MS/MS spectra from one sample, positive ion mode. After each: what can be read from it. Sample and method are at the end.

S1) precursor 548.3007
DOMINANT (> 50 %) at m/z 531.274 [C33H39O6+ (NH3 lost)].
MAJOR (20–50 %) at m/z 119.086 [C9H11+].
MINOR (5–20 %) at m/z 133.065 [C9H9O+], 263.128 [C15H19O4+], 397.202 [C24H29O5+ (C9H13NO lost)], 411.182 [C24H27O6+ (C9H15N lost)], 548.302 [precursor].
TRACE (≤ 5 %) at m/z 307.121.
-> Likely formula C33H38O6 ([M+NH4]+, ion C33H42NO6+). Estimated probability 0.90. tR 2.4 min.

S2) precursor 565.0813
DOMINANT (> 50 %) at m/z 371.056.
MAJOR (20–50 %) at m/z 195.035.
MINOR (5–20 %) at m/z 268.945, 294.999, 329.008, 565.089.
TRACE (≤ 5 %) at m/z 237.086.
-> Formula candidates: C16H27N2O16P2+ (score 0.27, explains 100%). tR 3.3 min.

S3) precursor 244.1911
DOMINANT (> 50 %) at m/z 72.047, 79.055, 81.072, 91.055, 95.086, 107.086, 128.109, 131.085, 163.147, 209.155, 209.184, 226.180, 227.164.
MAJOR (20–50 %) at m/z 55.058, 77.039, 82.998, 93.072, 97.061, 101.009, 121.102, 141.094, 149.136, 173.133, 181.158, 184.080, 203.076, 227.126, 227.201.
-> Precursor loses H2O + NH3 to 209.155. Fragments with one fitting formula: 95.086 C7H11+. tR 3.1 min.

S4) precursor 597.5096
DOMINANT (> 50 %) at m/z 561.486 [C36H65O4+ (2 H2O lost)], 562.492 [C36H66O4+•], 579.498 [C36H67O5+ (H2O lost)].
MAJOR (20–50 %) at m/z 281.246 [C18H33O2+], 544.476.
MINOR (5–20 %) at m/z 245.227 [C18H29+], 263.238 [C18H31O+], 279.231 [C18H31O2+], 299.255, 317.269 [C18H37O4+], 404.361, 407.385, 419.349, 526.462, 543.474 [C36H63O3+ (3 H2O lost)], 544.364, 579.439, 580.508.
TRACE (≤ 5 %) at m/z 280.235, 401.332, 419.381, 421.402 [C28H53O2+ (C8H16O4 lost)], 423.383, 436.345, 469.356, 525.464.
-> Ion formula probably C36H69O6+. Estimated probability 0.64. tR 2.8 min.

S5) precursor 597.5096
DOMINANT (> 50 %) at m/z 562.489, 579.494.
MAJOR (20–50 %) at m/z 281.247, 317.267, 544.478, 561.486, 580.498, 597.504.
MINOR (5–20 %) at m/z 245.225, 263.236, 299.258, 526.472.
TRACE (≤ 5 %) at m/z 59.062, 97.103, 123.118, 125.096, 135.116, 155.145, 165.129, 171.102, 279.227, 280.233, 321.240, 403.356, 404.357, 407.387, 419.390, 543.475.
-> Ion formula probably C36H69O6+. tR 3.1 min.

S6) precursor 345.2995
DOMINANT (> 50 %) at m/z 327.290 [C20H39O3+ (H2O lost)].
MAJOR (20–50 %) at m/z 59.063, 253.254 [C17H33O+ (C3H8O3 lost)], 283.266 [C18H35O2+ (C2H6O2 lost)], 328.078.
MINOR (5–20 %) at m/z 57.073, 71.092, 109.100 [C8H13+], 216.028, 235.235, 328.091.
TRACE (≤ 5 %) at m/z 57.079, 71.083, 85.103, 153.067, 229.096, 262.986.
-> Probably MG 17:0, C20H40O4, as [M+H]+. A better scan would help confirm this. Estimated probability 0.71. tR 3.2 min.

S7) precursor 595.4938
DOMINANT (> 50 %) at m/z 559.471 [C36H63O4+ (2 H2O lost)], 577.480 [C36H65O5+ (H2O lost)], 595.492 [precursor].
MAJOR (20–50 %) at m/z 560.474.
MINOR (5–20 %) at m/z 279.233 [C18H31O2+], 375.361 [C26H47O+], 391.356 [C26H47O2+], 405.371 [C27H49O2+ (C9H18O4 lost)], 435.346 [C27H47O4+ (C9H20O2 lost)], 541.456, 578.479.
TRACE (≤ 5 %) at m/z 139.109, 169.122, 185.118, 277.216, 293.248, 357.352, 399.322, 401.191, 403.365, 417.338, 421.370 [C27H49O3+ (C9H18O3 lost)], 447.383, 463.379, 523.452, 542.464.
-> Likely formula C36H66O6 ([M+H]+, ion C36H67O6+). Estimated probability 0.87. tR 2.4 min.

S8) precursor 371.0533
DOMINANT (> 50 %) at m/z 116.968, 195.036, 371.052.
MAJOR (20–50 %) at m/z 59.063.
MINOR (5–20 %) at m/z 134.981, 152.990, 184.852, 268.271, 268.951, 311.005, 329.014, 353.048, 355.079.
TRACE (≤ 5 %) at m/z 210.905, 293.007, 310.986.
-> Reads as metal adduct ion. A better scan would help confirm this. Estimated probability 0.74. tR 3.2 min.

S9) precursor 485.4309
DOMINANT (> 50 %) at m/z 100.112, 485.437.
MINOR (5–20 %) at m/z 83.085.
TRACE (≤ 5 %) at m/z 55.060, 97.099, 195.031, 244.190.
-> Formula candidates: C28H57N2O4+ (score 0.67, explains 84%). Under C28H57N2O4+: fragments: 244.190 C13H26NO3+, 100.112 C6H14N+, 83.085 C6H11+. tR 3.2 min.

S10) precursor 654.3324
DOMINANT (> 50 %) at m/z 637.302 [C33H51O8P2+ (NH3 lost)].
MAJOR (20–50 %) at m/z 581.241 [C29H43O8P2+ (C4H11N lost)].
MINOR (5–20 %) at m/z 525.176, 654.326 [precursor].
TRACE (≤ 5 %) at m/z 337.023, 393.086.
-> Ion formula probably C33H54NO8P2+. Estimated probability 0.51. tR 3.0 min.
Candidates for C33H50O8P2 [M+NH4]+, with the chance of each: 38% CC(C)(C)c1ccc(OP2(=O)OCC3(CO2)COP(=O)(Oc2ccc(C(C)(C)C)cc2C(C)(C)C)OC3)c(C(C)(C)C)c1; 62% other

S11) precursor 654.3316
DOMINANT (> 50 %) at m/z 637.302 [C33H51O8P2+ (NH3 lost)].
MAJOR (20–50 %) at m/z 581.240 [C29H43O8P2+ (C4H11N lost)].
MINOR (5–20 %) at m/z 393.086 [C15H23O8P2+], 525.179 [C25H35O8P2+ (C8H19N lost)], 654.329 [precursor].
TRACE (≤ 5 %) at m/z 337.023 [C11H15O8P2+], 469.117.
-> [M+NH4]+ of C33H50O8P2; best candidate, uncertain: CC(C)(C)c1ccc(OP2(=O)OCC3(CO2)COP(=O)(Oc2ccc(C(C)(C)C)cc2C(C)(C)C)OC3)c(C(C)(C)C)c1. Estimated probability 0.63. tR 2.8 min.
Candidates for C33H50O8P2 [M+NH4]+, with the chance of each: 63% CC(C)(C)c1ccc(OP2(=O)OCC3(CO2)COP(=O)(Oc2ccc(C(C)(C)C)cc2C(C)(C)C)OC3)c(C(C)(C)C)c1; 37% other

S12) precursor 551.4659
DOMINANT (> 50 %) at m/z 533.461 [C34H61O4+ (H2O lost)].
MAJOR (20–50 %) at m/z 551.471 [precursor].
MINOR (5–20 %) at m/z 385.353, 435.224, 491.197, 497.429, 515.434, 515.455.
TRACE (≤ 5 %) at m/z 59.062, 71.087, 135.083, 217.024, 279.230 [C18H31O2+], 279.242, 343.281.
-> Ion formula probably C34H63O5+. A better scan would help confirm this. Estimated probability 0.68. tR 3.3 min.

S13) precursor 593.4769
DOMINANT (> 50 %) at m/z 558.461 [C36H62O4+•], 575.464 [C36H63O5+ (H2O lost)], 593.473 [precursor].
MAJOR (20–50 %) at m/z 557.452, 576.461.
MINOR (5–20 %) at m/z 59.063, 277.213, 279.234 [C18H31O2+], 389.345, 403.358 [C27H47O2+ (C9H18O4 lost)], 433.368 [C28H49O3+ (C8H16O3 lost)], 435.361, 447.348 [C28H47O4+ (C8H18O2 lost)], 461.351, 462.368, 533.334, 533.354, 539.452.
TRACE (≤ 5 %) at m/z 133.103, 195.035, 293.247 [C19H33O2+], 373.351, 429.376 [C29H49O2+ (C7H16O4 lost)], 473.356, 474.272, 488.364, 522.439, 532.331.
-> Ion formula probably C36H65O6+. A better scan would help confirm this. Estimated probability 0.86. tR 2.1 min.

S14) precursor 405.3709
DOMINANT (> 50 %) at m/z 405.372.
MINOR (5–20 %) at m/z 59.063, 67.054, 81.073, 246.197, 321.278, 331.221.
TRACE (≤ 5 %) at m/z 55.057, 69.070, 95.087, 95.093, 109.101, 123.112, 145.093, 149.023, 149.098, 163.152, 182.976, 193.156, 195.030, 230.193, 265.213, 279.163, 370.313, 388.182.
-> Fragments with one fitting formula: 109.101 C8H13+, 95.087 C7H11+, 69.070 C5H9+, 67.054 C5H7+. Formula candidates: C27H49O2+ (score 0.27, explains 36%). tR 3.1 min.

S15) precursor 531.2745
DOMINANT (> 50 %) at m/z 531.274 [precursor].
MAJOR (20–50 %) at m/z 119.086 [C9H11+].
MINOR (5–20 %) at m/z 133.063, 263.130 [C15H19O4+], 397.209, 411.181 [C24H27O6+ (C9H12 lost)].
TRACE (≤ 5 %) at m/z 83.052, 116.972, 135.082, 184.073, 217.112, 232.987, 235.156 [C11H23O5+], 237.165 [C18H21+], 243.102 [C15H15O3+], 277.102 [C22H13+], 277.221, 279.104, 289.143, 307.117 [C16H19O6+], 397.224, 472.309, 495.338.
-> Ion formula probably C33H39O6+. Another ion of the same compound would help confirm this. Estimated probability 0.87. tR 2.3 min.

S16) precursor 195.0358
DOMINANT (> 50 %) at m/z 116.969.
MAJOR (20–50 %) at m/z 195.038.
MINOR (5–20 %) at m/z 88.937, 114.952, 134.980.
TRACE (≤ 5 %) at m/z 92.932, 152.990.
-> Reads as inorganic or metal-containing ion. Estimated probability 0.80. tR 3.2 min.

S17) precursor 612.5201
DOMINANT (> 50 %) at m/z 559.471 [C36H63O4+ (2 H2O + NH3 lost)], 577.481 [C36H65O5+ (H2O + NH3 lost)], 595.492 [C36H67O6+ (NH3 lost)].
MAJOR (20–50 %) at m/z 435.345.
MINOR (5–20 %) at m/z 279.232 [C18H31O2+], 375.360 [C26H47O+], 391.358 [C26H47O2+], 405.373 [C27H49O2+], 541.456, 612.519 [precursor].
TRACE (≤ 5 %) at m/z 139.112, 185.117 [C10H17O3+], 277.216, 297.242, 315.253, 393.372, 403.356, 417.337, 421.367, 463.376, 523.452.
-> Likely formula C36H66O6 ([M+NH4]+, ion C36H70NO6+). Estimated probability 0.86. tR 2.4 min.

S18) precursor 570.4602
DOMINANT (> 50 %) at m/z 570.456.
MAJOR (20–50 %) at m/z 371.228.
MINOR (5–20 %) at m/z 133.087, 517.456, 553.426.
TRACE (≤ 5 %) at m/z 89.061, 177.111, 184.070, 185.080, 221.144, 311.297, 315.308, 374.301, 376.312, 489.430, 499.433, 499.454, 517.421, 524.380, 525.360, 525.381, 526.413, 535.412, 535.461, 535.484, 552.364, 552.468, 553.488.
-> Ion formula probably C29H64NO9+. A better scan would help confirm this. tR 2.4 min.

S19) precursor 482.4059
DOMINANT (> 50 %) at m/z 283.175 [C12H27O7+ (C13H29N lost)], 482.404 [precursor].
MAJOR (20–50 %) at m/z 447.375.
MINOR (5–20 %) at m/z 89.061, 97.077, 133.086, 177.110, 419.378, 429.365, 465.358, 465.387.
TRACE (≤ 5 %) at m/z 59.062, 173.135, 195.122 [C8H19O5+], 223.062, 239.148 [C10H23O6+], 283.049, 303.270, 321.277, 341.312, 411.353, 419.396, 429.394, 464.317.
-> Likely formula C25H52O7 ([M+NH4]+, ion C25H56NO7+). Class: Organooxygen compounds. A better scan would help confirm this. Estimated probability 0.86. tR 3.1 min.
Candidates for C25H52O7 [M+NH4]+, with the chance of each: 18% CCCCCCCCCCCCCOCCOCCOCCOCCOCCOCCO; 8% CCCCCCCCCCCC(C)OCCOCCOCCOCCOCCOCCO (in silico); 74% other

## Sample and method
Organism: Homo sapiens
Clinical group: healthy control
Method: positive mode QTOF
Material: fasted plasma
Project: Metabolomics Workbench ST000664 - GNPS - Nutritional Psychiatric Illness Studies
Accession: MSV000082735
